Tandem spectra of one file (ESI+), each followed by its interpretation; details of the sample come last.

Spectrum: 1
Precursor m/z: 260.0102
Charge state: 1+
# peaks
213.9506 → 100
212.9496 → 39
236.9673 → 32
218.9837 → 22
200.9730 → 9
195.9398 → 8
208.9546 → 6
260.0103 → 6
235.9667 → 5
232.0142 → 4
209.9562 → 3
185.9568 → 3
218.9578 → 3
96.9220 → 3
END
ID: Likely inorganic or metal-containing ion. Retention 0.6 min.

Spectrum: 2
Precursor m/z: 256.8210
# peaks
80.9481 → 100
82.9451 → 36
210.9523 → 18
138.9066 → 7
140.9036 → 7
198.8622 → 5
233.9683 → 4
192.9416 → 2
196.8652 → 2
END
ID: Likely inorganic or metal-containing ion. Retention 0.7 min.

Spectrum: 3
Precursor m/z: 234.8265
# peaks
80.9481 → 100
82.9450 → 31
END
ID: Likely inorganic or metal-containing ion. A better scan would help confirm this. Retention 0.7 min.

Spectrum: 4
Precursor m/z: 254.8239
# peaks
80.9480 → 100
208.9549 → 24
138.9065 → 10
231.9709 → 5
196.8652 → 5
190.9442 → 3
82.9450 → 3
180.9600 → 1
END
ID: Likely inorganic or metal-containing ion. Retention 0.7 min.

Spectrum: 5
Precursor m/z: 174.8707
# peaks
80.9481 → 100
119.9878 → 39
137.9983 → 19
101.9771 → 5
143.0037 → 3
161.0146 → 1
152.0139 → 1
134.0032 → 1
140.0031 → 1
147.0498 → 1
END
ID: Likely inorganic or metal-containing ion. Retention 0.7 min.

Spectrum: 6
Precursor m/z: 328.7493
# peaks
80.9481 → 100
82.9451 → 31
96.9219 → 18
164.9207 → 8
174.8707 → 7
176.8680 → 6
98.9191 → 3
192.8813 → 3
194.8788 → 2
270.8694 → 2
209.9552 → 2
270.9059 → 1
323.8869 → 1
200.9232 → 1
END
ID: Likely inorganic or metal-containing ion. Retention 0.7 min.

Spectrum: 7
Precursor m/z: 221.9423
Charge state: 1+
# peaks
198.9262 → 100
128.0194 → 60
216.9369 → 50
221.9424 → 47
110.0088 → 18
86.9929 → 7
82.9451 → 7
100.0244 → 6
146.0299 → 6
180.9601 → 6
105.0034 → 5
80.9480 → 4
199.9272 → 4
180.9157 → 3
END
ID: Likely metal adduct ion. Retention 0.7 min.

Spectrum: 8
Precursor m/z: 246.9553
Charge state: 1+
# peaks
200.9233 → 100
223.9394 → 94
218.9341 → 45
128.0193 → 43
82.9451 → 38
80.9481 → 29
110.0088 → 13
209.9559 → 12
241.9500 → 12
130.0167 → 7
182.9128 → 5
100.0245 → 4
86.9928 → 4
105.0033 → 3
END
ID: Likely inorganic or metal-containing ion. Retention 0.8 min.

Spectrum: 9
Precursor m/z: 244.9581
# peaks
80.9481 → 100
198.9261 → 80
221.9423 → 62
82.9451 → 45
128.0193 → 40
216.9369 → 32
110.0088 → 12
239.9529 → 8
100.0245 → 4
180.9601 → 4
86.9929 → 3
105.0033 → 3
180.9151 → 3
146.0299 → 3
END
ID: Likely inorganic or metal-containing ion. Retention 0.8 min.

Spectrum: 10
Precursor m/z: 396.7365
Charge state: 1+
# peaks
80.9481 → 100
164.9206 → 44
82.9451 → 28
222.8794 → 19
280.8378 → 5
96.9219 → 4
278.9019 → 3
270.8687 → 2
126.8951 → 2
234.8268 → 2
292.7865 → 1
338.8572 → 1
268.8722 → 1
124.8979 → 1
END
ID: Likely inorganic or metal-containing ion. Retention 0.8 min.

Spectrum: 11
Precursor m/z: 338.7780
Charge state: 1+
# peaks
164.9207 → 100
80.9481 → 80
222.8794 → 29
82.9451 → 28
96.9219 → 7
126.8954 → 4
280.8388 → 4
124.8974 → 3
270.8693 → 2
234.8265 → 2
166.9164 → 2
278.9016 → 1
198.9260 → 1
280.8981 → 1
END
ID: Likely inorganic or metal-containing ion. Retention 0.8 min.

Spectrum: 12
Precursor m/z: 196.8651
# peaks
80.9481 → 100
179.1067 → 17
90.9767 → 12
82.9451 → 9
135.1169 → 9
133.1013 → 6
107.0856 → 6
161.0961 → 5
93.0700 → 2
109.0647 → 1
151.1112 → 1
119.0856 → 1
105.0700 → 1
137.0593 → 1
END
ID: Not annotated. Retention 0.8 min.

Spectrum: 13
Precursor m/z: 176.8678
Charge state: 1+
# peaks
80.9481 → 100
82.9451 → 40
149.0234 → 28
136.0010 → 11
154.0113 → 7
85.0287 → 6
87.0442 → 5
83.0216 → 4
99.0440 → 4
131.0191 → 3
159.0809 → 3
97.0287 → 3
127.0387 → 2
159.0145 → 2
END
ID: Likely inorganic or metal-containing ion. Retention 0.8 min.

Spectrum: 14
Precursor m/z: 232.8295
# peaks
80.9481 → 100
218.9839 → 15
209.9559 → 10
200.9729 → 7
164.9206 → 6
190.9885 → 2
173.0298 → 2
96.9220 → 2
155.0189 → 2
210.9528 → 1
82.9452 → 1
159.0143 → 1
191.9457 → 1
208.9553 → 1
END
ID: Likely inorganic or metal-containing ion. Retention 0.8 min.

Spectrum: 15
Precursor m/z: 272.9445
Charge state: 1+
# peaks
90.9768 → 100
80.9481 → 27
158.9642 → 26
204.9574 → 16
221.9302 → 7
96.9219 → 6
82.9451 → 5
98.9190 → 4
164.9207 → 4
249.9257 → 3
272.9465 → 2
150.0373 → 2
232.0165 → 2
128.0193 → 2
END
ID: Likely inorganic or metal-containing ion. Retention 0.9 min.

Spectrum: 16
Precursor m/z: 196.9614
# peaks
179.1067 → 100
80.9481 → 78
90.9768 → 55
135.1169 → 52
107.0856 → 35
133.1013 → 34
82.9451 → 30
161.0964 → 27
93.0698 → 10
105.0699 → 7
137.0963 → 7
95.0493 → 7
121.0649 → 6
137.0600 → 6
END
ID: Not annotated. Retention 0.9 min.

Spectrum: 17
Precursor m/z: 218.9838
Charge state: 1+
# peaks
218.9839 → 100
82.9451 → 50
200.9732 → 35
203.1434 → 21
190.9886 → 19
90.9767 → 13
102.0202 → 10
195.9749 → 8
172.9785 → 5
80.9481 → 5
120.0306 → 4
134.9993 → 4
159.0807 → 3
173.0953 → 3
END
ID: Likely inorganic or metal-containing ion. Retention 0.9 min.

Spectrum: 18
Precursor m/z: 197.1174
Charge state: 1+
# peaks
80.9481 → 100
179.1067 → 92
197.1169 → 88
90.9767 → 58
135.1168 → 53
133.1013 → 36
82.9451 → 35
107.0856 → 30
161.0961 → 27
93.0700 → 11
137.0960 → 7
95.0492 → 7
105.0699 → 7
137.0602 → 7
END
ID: The ion is C11H17O3+. Likely class: Benzofurans. Retention 0.9 min.
Fragment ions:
  93.0700 C7H9+ loss of C4H8O3
  95.0492 C6H7O+ loss of C5H10O2
  105.0699 C8H9+ loss of C3H8O3
  107.0856 C8H11+ loss of C3H6O3
  133.1013 C10H13+ loss of CH2O2 + H2O
  135.1168 C10H15+ loss of CH2O3
  137.0602 C8H9O2+ loss of C3H8O
  137.0960 C9H13O+ loss of C2H4O2
  161.0961 C11H13O+ loss of 2 H2O
  179.1067 C11H15O2+ loss of H2O
  197.1169 C11H17O3+ precursor

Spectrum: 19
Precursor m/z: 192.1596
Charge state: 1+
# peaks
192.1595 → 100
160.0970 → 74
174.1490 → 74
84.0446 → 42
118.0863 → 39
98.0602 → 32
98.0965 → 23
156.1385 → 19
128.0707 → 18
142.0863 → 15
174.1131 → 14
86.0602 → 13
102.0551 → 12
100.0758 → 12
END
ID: Likely formula C9H21NO3 ([M+H]+, ion C9H22NO3+). Retention 0.9 min.
Fragment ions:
  84.0446 C4H6NO+ loss of C5H16O2
  86.0602 C4H8NO+ loss of C5H14O2
  98.0602 C5H8NO+ loss of C4H14O2
  98.0965 C6H12N+ loss of C3H10O3
  100.0758 C5H10NO+ loss of C4H12O2
  102.0551 C4H8NO2+ loss of C5H14O
  118.0863 C5H12NO2+ loss of C4H10O
  156.1385 C9H18NO+ loss of 2 H2O
  174.1490 C9H20NO2+ loss of H2O
  192.1595 C9H22NO3+ precursor

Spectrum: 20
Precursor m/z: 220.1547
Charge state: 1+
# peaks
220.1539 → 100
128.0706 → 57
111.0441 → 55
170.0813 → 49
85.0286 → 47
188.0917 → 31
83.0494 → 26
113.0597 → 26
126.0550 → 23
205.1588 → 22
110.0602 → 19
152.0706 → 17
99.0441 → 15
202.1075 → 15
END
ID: Likely formula C10H21NO4 ([M+H]+, ion C10H22NO4+). Retention 1.0 min.
Fragment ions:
  83.0494 C5H7O+ loss of C5H15NO3
  85.0286 C4H5O2+ loss of C6H17NO2
  99.0441 C5H7O2+ loss of C5H15NO2
  110.0602 C6H8NO+ loss of C4H14O3
  111.0441 C6H7O2+ loss of C4H15NO2
  113.0597 C6H9O2+ loss of C4H13NO2
  220.1539 C10H22NO4+ precursor

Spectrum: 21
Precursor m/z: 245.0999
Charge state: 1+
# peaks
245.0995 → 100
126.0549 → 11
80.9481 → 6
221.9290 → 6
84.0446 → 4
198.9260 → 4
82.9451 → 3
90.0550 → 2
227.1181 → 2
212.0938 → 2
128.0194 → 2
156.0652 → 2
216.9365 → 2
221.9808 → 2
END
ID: Ion formula probably C9H18NaO6+. This spectrum alone may not be enough to confirm it. Retention 1.0 min.

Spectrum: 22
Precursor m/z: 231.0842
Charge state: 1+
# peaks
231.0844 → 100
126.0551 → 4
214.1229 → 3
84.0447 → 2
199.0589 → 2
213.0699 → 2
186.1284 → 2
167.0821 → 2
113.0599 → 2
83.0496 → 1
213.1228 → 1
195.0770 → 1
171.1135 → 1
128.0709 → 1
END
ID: Precursor loses CH4O to 199.0589. By mass alone: 167.0821 C8H11N2O2+, 128.0709 C6H10NO2+, 126.0551 C6H8NO2+, 84.0447 C4H6NO+. Commonly read as 84.0447 (glutamate or glutamine fragment), though other structures fit. Retention 1.0 min.

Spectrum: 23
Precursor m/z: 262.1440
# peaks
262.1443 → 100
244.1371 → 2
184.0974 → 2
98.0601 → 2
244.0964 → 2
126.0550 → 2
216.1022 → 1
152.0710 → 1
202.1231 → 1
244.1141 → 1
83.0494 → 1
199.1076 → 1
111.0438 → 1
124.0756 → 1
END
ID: The ion is C15H20NO3+. Retention 1.1 min.
Fragment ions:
  83.0494 C5H7O+ loss of C10H13NO2
  98.0601 C5H8NO+ loss of C10H12O2
  111.0438 C6H7O2+ loss of C9H13NO
  124.0756 C7H10NO+ loss of C8H10O2
  126.0550 C6H8NO2+ loss of C9H12O
  152.0710 C8H10NO2+ loss of C7H10O
  184.0974 C9H14NO3+ loss of C6H6
  202.1231 C13H16NO+ loss of C2H4O2
  216.1022 C13H14NO2+ loss of C2H6O
  262.1443 C15H20NO3+ precursor
Possible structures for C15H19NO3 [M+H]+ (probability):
  O=C1C=C2C(CCN3C(=O)CC4CCCCC243)CO1 12%
  other 88%

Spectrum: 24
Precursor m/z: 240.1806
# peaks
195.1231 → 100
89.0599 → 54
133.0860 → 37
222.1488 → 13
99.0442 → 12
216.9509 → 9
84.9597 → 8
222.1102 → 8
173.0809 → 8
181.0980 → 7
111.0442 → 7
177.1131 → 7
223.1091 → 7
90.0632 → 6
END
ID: Likely formula C10H22O5 ([M+NH4]+, ion C10H26NO5+). Likely class: Organooxygen compounds. Retention 1.2 min.
Fragment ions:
  89.0599 C4H9O2+ loss of C6H17NO3
  99.0442 C5H7O2+ loss of C5H19NO3
  111.0442 C6H7O2+ loss of C4H19NO3
  177.1131 C8H17O4+ loss of C2H9NO
  195.1231 C8H19O5+ loss of C2H7N
Possible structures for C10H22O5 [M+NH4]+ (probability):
  3,6,9,12-Tetraoxatetradecan-1-ol, CCOCCOCCOCCOCCO 43%
  other 57%

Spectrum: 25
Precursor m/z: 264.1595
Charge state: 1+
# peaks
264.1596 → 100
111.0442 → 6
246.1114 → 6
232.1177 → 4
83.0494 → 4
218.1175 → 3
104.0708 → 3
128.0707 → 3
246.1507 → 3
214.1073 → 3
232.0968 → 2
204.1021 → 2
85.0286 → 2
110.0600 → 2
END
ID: Ion formula probably C15H22NO3+. Retention 1.4 min.
Fragment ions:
  83.0494 C5H7O+ loss of C10H15NO2
  85.0286 C4H5O2+ loss of C11H17NO
  104.0708 C4H10NO2+ loss of C11H12O
  110.0600 C6H8NO+ loss of C9H14O2
  111.0442 C6H7O2+ loss of C9H15NO
  128.0707 C6H10NO2+ loss of C9H12O
  204.1021 C12H14NO2+ loss of C3H8O
  218.1175 C13H16NO2+ loss of C2H6O
  264.1596 C15H22NO3+ precursor

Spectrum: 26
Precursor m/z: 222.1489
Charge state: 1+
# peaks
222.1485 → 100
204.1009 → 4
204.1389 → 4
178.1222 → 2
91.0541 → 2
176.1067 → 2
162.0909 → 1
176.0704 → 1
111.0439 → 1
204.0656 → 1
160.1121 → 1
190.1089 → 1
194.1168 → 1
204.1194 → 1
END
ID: Ion formula probably C13H20NO2+. Retention 1.4 min.
Fragment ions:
  91.0541 C7H7+ loss of C6H13NO2
  111.0439 C6H7O2+ loss of C7H13N
  160.1121 C11H14N+ loss of C2H6O2
  162.0909 C10H12NO+ loss of C3H8O
  176.1067 C11H14NO+ loss of C2H6O
  178.1222 C11H16NO+ loss of C2H4O
  194.1168 C11H16NO2+ loss of C2H4
  204.1389 C13H18NO+ loss of H2O
  222.1485 C13H20NO2+ precursor

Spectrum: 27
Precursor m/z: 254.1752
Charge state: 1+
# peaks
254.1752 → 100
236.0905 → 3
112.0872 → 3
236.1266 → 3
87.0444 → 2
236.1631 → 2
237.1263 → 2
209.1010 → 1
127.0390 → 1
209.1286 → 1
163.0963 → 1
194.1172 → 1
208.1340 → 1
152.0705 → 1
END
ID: Ion formula probably C14H24NO3+. A better scan would help confirm this. Retention 1.5 min.

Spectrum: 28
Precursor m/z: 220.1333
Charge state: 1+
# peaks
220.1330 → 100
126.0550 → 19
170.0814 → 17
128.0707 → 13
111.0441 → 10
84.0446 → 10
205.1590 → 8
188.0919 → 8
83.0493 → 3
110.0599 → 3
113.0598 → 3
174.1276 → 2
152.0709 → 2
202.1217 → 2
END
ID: Likely formula C13H17NO2 ([M+H]+, ion C13H18NO2+). Retention 1.6 min.
Fragment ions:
  83.0493 C5H7O+ loss of C8H11NO
  84.0446 C4H6NO+ loss of C9H12O
  110.0599 C6H8NO+ loss of C7H10O
  111.0441 C6H7O2+ loss of C7H11N
  113.0598 C6H9O2+ loss of C7H9N
  126.0550 C6H8NO2+ loss of C7H10
  128.0707 C6H10NO2+ loss of C7H8
  152.0709 C8H10NO2+ loss of C5H8
  174.1276 C12H16N+ loss of CH2O2
  220.1330 C13H18NO2+ precursor

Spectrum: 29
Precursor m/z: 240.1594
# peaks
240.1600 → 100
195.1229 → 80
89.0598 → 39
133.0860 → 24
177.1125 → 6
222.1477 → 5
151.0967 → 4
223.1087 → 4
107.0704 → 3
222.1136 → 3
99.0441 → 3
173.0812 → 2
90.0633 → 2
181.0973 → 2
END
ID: Ion formula probably C13H22NO3+. A better scan would help confirm this. Retention 1.6 min.

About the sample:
Source given for the study: Ocean Environmental Samples
Acquired on: Q Exactive
Sample metadata: method: Q Exactive
Project: 220420 EcoHABMBARI0421 EnvMetabOrbi
Keywords: Ocean
Accession: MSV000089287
